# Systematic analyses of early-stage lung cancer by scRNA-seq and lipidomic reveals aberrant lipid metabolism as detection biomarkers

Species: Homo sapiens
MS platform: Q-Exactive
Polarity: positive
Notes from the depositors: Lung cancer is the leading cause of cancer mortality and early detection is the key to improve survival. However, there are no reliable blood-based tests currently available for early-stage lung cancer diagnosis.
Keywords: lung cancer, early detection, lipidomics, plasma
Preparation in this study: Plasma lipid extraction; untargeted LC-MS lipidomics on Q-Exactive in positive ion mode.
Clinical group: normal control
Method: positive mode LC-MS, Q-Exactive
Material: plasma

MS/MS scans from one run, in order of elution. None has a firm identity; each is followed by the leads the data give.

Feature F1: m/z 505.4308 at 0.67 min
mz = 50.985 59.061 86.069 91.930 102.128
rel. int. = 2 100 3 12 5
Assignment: Small ions: 102.128 C6H16N+, 59.061 C2H7N2+. Formula: undetermined. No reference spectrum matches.

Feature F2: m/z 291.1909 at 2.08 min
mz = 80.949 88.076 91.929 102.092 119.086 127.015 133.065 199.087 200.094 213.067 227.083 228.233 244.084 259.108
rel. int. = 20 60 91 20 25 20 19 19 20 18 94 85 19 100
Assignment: Small ions: 119.086 C9H11+, 88.076 C4H10NO+. Formula: undetermined. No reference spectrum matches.

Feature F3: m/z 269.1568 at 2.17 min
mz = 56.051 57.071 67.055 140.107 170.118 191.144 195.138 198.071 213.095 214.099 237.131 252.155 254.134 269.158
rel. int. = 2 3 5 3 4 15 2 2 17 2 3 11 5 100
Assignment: Tentatively 2,6-ditert-butyl-4-methylsulfinylphenol, CS(=O)c1cc(C(C)(C)C)c(O)c(C(C)(C)C)c1 (C15H24O2S, [M+H]+).
Peaks:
57.071: C4H9+
67.055: C5H7+
191.144: C13H19O+ (loss of C2H6OS)
195.138: C12H19O2+ (loss of C3H6S)
213.095: C11H17O2S+ (loss of C4H8)
237.131: C14H21OS+ (loss of CH4O)
252.155: C15H24OS+•
254.134: C14H22O2S+•
269.158: C15H25O2S+ precursor
Possible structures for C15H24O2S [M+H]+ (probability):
2,6-ditert-butyl-4-methylsulfinylphenol, CS(=O)c1cc(C(C)(C)C)c(O)c(C(C)(C)C)c1: 0.58
other: 0.42

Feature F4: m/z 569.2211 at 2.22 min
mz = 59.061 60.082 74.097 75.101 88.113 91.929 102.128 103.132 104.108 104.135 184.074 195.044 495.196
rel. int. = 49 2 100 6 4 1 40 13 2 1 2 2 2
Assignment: Small ions: 102.128 C6H16N+, 74.097 C4H12N+, 59.061 C2H7N2+. Formula: undetermined. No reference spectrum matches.

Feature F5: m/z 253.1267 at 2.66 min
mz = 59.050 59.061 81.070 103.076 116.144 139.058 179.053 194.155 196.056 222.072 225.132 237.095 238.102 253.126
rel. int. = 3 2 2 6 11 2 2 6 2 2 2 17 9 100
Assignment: Neutral losses: CO to 225.132. Small ions: 81.070 C6H9+, 59.061 C2H7N2+, 59.050 C3H7O+. Formula: undetermined. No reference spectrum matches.

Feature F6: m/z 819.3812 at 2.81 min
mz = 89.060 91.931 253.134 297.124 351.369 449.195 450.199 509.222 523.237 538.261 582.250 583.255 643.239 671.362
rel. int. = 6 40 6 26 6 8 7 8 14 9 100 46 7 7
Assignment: Small ions: 89.060 C4H9O2+. Formula: undetermined. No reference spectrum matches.

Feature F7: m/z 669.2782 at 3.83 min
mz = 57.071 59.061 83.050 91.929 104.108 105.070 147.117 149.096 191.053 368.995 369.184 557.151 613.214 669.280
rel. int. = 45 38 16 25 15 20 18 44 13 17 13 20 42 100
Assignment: Small ions: 147.117 C11H15+, 105.070 C8H9+, 104.108 C5H14NO+, 59.061 C2H7N2+, 57.071 C4H9+. Formula: undetermined. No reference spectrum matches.

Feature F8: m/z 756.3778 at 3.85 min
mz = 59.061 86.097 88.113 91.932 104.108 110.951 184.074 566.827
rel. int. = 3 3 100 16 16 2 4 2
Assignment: Small ions: 104.108 C5H14NO+, 88.113 C5H14N+. Formula: undetermined. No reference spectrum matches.
